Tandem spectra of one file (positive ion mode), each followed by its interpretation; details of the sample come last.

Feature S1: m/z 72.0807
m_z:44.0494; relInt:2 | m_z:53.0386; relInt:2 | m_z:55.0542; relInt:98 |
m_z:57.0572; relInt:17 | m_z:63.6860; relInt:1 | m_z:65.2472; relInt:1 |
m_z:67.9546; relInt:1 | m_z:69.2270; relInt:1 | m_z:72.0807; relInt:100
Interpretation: The ion is C4H10N+. Possibly formed in the source. Retention 4.6 min. Collision energy 50.
Peak assignments: 72.0807 = C4H10N+ precursor; 55.0542 = C4H7+ (NH3 lost)

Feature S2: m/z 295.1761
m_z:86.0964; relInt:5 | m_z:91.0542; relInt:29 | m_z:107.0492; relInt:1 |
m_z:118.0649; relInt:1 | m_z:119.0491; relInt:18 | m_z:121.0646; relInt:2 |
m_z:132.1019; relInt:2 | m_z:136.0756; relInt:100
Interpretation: Tentative composition C14H23N4O3+. The spectrum may be mixed. Retention 4.6 min. Collision energy 50.
Peak assignments: 136.0756 = C8H10NO+; 119.0491 = C8H7O+; 91.0542 = C7H7+; 86.0964 = C5H12N+

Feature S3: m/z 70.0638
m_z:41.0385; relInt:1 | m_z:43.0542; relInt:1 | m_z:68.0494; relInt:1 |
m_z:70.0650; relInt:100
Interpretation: Tentative composition C4H8N+. The spectrum may be mixed. Retention 4.7 min. Collision energy 50.
Peak assignments: 70.0650 = C4H8N+ precursor; 43.0542 = C3H7+ (HCN lost); 41.0385 = C3H5+ (CH3N lost)

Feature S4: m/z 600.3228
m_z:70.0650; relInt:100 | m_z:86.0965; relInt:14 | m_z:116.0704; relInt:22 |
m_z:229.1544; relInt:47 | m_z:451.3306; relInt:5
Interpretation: C27H46N5O10+; most likely C27H45N5O10 as [M+H]+. No structure assigned. Retention 4.7 min. Collision energy 50.
Peak assignments: 229.1544 = C11H21N2O3+; 116.0704 = C5H10NO2+; 86.0965 = C5H12N+; 70.0650 = C4H8N+

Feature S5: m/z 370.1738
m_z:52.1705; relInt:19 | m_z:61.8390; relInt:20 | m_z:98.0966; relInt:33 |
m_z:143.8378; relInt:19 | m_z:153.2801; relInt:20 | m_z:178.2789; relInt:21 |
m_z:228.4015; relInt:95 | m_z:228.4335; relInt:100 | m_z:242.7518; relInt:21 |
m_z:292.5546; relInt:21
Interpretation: The ion is C15H29KN3O5+. This ion alone may not settle the call. Some main peaks are unassigned, so the spectrum may be mixed. Retention 4.7 min. Collision energy 50.

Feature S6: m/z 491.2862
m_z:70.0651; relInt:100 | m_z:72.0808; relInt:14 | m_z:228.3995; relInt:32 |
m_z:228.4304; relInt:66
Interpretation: The ion is C25H39N4O6+. A better scan would help confirm this. Retention 4.6 min. Collision energy 50.
Peak assignments: 72.0808 = C4H10N+; 70.0651 = C4H8N+

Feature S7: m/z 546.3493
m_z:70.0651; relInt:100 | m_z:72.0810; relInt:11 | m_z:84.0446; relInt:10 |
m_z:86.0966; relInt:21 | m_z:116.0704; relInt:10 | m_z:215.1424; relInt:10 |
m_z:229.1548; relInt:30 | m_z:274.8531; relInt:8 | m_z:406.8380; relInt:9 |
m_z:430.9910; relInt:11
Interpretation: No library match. No confident formula. Small ions: 116.0704 C5H10NO2+, 86.0966 C5H12N+, 84.0446 C4H6NO+, 72.0810 C4H10N+, 70.0651 C4H8N+. Retention 4.7 min. Collision energy 50.

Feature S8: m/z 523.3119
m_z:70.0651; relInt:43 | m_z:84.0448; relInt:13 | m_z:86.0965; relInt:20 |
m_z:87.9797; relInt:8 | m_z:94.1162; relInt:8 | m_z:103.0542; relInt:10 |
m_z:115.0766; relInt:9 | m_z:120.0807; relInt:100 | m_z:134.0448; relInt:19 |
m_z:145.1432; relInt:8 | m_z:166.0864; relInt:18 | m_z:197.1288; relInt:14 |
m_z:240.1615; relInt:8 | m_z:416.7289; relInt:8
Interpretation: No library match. Ranked ion formulas (unconfirmed): C26H43N4O7+ (70% of fragment height). Small ions: 166.0864 C9H12NO2+, 120.0807 C8H10N+, 103.0542 C8H7+, 86.0965 C5H12N+, 70.0651 C4H8N+. Retention 4.7 min. Collision energy 50.

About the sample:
Species: Escherichia coli
Acquired on: Thermo Orbitrap Exploris 240
Sample: strain: clinical isolate; material: culture supernatant; time: 0 h; dose: 4x MIC
Dataset: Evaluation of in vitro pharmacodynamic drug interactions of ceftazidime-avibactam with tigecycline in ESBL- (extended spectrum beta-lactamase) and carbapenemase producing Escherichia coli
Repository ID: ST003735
